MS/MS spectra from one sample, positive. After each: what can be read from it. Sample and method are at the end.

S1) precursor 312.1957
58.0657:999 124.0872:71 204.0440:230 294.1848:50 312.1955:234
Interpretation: Ion C20H26NO2+, likely [M+H]+ of C20H25NO2; structure open. tR 178 s.
Peaks:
58.0657 C3H8N+
294.1848 C20H24NO+ loss of H2O
312.1955 C20H26NO2+ precursor

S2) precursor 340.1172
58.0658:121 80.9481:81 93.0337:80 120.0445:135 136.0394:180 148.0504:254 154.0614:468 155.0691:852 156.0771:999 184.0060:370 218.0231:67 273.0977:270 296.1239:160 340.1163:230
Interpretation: Tentative composition C17H19NNaO5+. Another ion of the same compound would help confirm this. tR 181 s.

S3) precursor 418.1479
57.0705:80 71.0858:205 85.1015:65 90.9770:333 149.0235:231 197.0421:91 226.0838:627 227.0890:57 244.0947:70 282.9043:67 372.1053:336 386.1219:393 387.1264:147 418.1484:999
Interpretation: Tentative composition C19H25NNaO8+. Another ion of the same compound would help confirm this. tR 184 s.
Peaks:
57.0705 C4H9+
71.0858 C5H11+
85.1015 C6H13+
149.0235 C8H5O3+
197.0421 C7H10NaO5+
226.0838 C12H13NNaO2+ loss of C7H12O6
244.0947 C12H15NNaO3+ loss of C7H10O5
372.1053 C17H19NNaO7+ loss of C2H6O
386.1219 C18H21NNaO7+ loss of CH4O
418.1484 C19H25NNaO8+ precursor

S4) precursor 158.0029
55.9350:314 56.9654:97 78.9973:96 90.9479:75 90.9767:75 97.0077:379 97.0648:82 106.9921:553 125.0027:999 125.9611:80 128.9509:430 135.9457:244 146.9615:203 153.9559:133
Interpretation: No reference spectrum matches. Formula: undetermined. tR 184 s.

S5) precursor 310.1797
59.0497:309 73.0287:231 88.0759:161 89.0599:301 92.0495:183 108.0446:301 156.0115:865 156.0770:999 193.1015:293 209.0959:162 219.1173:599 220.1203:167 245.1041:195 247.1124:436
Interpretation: Tentative composition C20H24NO2+. tR 184 s.
Peaks:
59.0497 C3H7O+
73.0287 C3H5O2+
88.0759 C4H10NO+
92.0495 C6H6N+
108.0446 C6H6NO+
193.1015 C15H13+ loss of C5H11NO2
209.0959 C15H13O+ loss of C5H11NO
219.1173 C17H15+ loss of C3H9NO2
247.1124 C18H15O+ loss of C2H9NO

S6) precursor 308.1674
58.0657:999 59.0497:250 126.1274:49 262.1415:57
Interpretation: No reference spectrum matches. Candidate ion formulas, none certain: C17H26NO2S+ 0.79. The first would be C17H25NO2S as [M+H]+. Under C17H26NO2S+: fragments: 126.1274 C8H16N+, 59.0497 C3H7O+, 58.0657 C3H8N+. tR 193 s.

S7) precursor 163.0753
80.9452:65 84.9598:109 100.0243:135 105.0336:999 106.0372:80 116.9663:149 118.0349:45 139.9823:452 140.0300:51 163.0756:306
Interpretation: Composition C10H11O2+; not identified further. A better scan would help confirm this. tR 203 s.
Peaks:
105.0336 C7H5O+ loss of C3H6O
163.0756 C10H11O2+ precursor
Possible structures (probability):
Benzoylacetone, CC(=O)CC(=O)c1ccccc1 as [M+H]+: 0.30
2-hydroxypropyl benzoate, CC(O)COC(=O)c1ccccc1 as [M+H-H2O]+: 0.04
other: 0.66

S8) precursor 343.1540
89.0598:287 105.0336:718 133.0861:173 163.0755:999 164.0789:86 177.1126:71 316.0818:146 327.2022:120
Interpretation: [M+H]+ of C20H22O5; best candidate, uncertain: Di(propylene glycol) dibenzoate, CC(COCC(C)OC(=O)c1ccccc1)OC(=O)c1ccccc1. tR 204 s.
Peaks:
105.0336 C7H5O+
163.0755 C10H11O2+ loss of C10H12O3
Possible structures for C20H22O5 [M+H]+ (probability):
Di(propylene glycol) dibenzoate, CC(COCC(C)OC(=O)c1ccccc1)OC(=O)c1ccccc1: 0.58
2-(2-benzoyloxypropoxy)propyl benzoate, CC(COC(=O)c1ccccc1)OCC(C)OC(=O)c1ccccc1: 0.11
3-(3-benzoyloxypropoxy)propyl benzoate, O=C(OCCCOCCCOC(=O)c1ccccc1)c1ccccc1: 0.10
2-(1-benzoyloxypropan-2-yloxy)propyl benzoate, CC(COC(=O)c1ccccc1)OC(C)COC(=O)c1ccccc1: 0.09
other: 0.12

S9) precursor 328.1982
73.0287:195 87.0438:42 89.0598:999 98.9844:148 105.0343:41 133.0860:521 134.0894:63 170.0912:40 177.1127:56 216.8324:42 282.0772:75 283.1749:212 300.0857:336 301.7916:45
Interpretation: [M+NH4]+ of C13H26O8; best candidate, uncertain: O=COCCOCCOCCOCCOCCOCCO. A better scan would help confirm this. tR 214 s.
Peaks:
73.0287 C3H5O2+
87.0438 C4H7O2+
89.0598 C4H9O2+
105.0343 C7H5O+
133.0860 C6H13O3+ loss of C7H17NO5
177.1127 C8H17O4+ loss of C5H13NO4
283.1749 C12H27O7+ loss of CH3NO
Possible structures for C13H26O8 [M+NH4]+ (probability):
O=COCCOCCOCCOCCOCCOCCO: 0.58
other: 0.42

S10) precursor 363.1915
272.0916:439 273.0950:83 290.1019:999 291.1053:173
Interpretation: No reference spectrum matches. Candidate ion formulas, none certain: C19H27N2O5+ 0.12. tR 216 s.

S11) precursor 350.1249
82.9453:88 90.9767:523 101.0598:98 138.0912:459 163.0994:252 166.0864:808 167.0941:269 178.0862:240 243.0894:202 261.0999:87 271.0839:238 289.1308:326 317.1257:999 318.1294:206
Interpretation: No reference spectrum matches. Formula: undetermined. Fragments with one fitting formula: 101.0598 C5H9O2+. tR 217 s.

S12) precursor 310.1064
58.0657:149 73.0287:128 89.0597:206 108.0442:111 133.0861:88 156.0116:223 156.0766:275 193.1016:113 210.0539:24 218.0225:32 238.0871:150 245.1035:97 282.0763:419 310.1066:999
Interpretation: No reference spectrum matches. Candidate ion formulas, none certain: C10H20N3O6S+ 0.77. The first would be C10H19N3O6S as [M+H]+. Under C10H20N3O6S+: fragments: 282.0763 C8H16N3O6S+, 210.0539 C5H12N3O4S+, 193.1016 C7H17N2O2S+, 156.0766 C6H10N3O2+, 156.0116 C6H6NO2S+, 133.0861 C6H13O3+, 108.0442 C6H6NO+, 89.0597 C4H9O2+, 73.0287 C3H5O2+, 58.0657 C3H8N+. Mass differences fit C2H4 to 282.0763. tR 219 s.

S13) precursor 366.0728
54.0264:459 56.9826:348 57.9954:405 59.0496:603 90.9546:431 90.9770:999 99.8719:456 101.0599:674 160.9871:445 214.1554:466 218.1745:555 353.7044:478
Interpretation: Tentative composition C18H17KNO5+. Another ion of the same compound would help confirm this. tR 228 s.

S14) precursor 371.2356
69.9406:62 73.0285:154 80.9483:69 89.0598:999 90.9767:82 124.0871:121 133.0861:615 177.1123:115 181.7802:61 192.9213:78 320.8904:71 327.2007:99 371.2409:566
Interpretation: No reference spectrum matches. Formula: undetermined. Fragments with one fitting formula: 133.0861 C6H13O3+, 124.0871 C6H10N3+, 89.0598 C4H9O2+, 73.0285 C3H5O2+. tR 233 s.

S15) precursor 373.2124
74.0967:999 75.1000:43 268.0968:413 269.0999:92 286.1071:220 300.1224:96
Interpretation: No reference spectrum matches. Candidate ion formulas, none certain: C21H29N2O4+ 0.32. Fragments with one fitting formula: 74.0967 C4H12N+. tR 257 s.

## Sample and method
Organism: Mus musculus
Instrument: Q Exactive
Material: feces
Method: C18 UHPLC, Q Exactive, positive mode
Strain: C57BL/6N
Run type: standard
Project: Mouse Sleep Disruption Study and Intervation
